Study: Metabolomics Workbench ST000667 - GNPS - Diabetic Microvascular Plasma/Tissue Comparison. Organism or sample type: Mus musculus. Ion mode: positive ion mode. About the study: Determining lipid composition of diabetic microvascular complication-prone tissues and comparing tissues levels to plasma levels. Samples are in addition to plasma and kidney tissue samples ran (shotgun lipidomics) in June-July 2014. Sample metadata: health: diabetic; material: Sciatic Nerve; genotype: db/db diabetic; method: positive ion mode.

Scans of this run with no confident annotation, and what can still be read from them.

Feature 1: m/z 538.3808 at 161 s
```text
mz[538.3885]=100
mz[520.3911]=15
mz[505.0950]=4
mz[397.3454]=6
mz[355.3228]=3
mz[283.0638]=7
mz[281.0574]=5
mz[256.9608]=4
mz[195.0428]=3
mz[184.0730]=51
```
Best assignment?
Tentatively the lipid LPC 19:0 (C27H56NO7P, [M+H]+). This scan alone may not settle the call. Estimated probability 0.69.

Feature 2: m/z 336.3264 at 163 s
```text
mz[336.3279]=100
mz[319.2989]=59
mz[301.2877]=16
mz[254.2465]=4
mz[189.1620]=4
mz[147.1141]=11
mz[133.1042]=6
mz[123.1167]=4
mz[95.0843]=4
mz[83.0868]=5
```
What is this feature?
Tentative composition C22H42NO+. This scan alone may not settle the call. Estimated probability 0.78.

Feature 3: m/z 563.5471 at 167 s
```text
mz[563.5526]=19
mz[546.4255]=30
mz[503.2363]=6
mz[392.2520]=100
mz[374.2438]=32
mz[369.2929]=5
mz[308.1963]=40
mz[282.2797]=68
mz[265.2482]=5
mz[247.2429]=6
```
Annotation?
Composition C36H71N2O2+; not identified further. This scan alone may not settle the call. Much of the strong signal is not assigned to this ion.

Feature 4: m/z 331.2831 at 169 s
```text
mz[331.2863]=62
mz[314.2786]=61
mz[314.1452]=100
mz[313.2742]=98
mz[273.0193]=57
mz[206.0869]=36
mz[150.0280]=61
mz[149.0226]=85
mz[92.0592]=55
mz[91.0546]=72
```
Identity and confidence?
Mass differences fit H2O to 313.2742. Peaks explained: 313.2742 C19H37O3+, 91.0546 C7H7+. Composition C19H39O4+; not identified further.

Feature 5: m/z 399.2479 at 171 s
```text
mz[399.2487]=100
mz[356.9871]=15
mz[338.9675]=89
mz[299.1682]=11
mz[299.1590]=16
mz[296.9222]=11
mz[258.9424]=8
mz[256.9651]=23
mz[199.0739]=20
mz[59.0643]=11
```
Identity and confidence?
Tentative composition C18H40O7P+.

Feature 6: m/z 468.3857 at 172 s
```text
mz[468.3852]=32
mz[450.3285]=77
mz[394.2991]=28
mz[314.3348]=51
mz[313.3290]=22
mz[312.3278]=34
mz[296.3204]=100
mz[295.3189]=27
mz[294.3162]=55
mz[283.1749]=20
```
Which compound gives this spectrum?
Tentative composition C24H54NO7+. This scan alone may not settle the call.

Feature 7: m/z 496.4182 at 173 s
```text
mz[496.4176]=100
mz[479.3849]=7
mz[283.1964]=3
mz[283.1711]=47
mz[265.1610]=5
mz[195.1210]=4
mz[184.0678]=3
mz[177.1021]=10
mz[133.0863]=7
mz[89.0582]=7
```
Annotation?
Tentative composition C26H58NO7+. This scan alone may not settle the call.

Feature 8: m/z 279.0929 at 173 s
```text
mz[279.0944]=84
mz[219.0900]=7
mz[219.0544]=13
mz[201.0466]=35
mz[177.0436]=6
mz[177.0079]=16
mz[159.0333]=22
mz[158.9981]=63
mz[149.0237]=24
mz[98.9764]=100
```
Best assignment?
Mass differences fit C6H6 to 201.0466. Composition C18H16OP+; not identified further.

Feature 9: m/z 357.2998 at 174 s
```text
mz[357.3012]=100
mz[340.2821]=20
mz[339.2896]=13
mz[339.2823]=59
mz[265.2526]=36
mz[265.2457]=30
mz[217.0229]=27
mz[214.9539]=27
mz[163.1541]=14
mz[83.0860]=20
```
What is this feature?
Mass differences fit H2O to 339.2896. Main product ions: 339.2896 C21H39O3+, 265.2526 C18H33O+, 83.0860 C6H11+. Ion C21H41O4+, likely [M+H]+ of C21H40O4; structure open.

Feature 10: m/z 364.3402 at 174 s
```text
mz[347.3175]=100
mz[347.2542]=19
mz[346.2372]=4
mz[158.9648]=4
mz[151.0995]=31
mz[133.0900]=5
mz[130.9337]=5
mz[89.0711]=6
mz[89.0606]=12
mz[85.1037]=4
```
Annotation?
[M+NH4]+ of C20H42O4; a weak lead is 2-[2-(2-tetradecoxyethoxy)ethoxy]ethanol, CCCCCCCCCCCCCCOCCOCCOCCO or something close to it. Class: Organooxygen compounds. Estimated probability 0.67.
Candidates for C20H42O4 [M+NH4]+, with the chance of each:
- 2-[2-(2-tetradecoxyethoxy)ethoxy]ethanol, CCCCCCCCCCCCCCOCCOCCOCCO: 0.67
- other: 0.33

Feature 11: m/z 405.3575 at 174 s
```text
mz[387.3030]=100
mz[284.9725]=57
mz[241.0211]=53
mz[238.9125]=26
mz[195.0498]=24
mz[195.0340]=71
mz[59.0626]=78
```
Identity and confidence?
Tentative composition C23H49O5+. This ion alone may not settle the call.

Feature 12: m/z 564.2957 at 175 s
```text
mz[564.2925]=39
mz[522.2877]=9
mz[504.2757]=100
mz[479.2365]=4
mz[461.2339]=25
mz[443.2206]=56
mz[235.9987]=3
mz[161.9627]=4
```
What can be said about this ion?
Mass differences fit C2H4O2 to 504.2757. Ranked ion formulas (unconfirmed): C28H47NNaO7S+ (score 0.15, explains 86%). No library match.

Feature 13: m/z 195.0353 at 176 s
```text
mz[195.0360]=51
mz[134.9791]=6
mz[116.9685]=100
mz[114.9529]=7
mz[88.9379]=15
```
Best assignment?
Likely inorganic or metal-containing ion. Estimated probability 0.80.

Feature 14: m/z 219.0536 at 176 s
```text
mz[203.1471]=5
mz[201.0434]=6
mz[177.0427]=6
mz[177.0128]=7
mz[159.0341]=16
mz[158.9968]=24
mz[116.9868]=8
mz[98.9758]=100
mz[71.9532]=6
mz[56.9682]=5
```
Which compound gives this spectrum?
Likely metal adduct ion. Estimated probability 0.60.

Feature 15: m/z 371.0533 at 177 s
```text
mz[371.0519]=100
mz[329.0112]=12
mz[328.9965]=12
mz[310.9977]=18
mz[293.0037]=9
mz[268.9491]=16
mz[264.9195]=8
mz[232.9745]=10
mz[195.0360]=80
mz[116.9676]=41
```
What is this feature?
Likely metal adduct ion. Estimated probability 0.78.
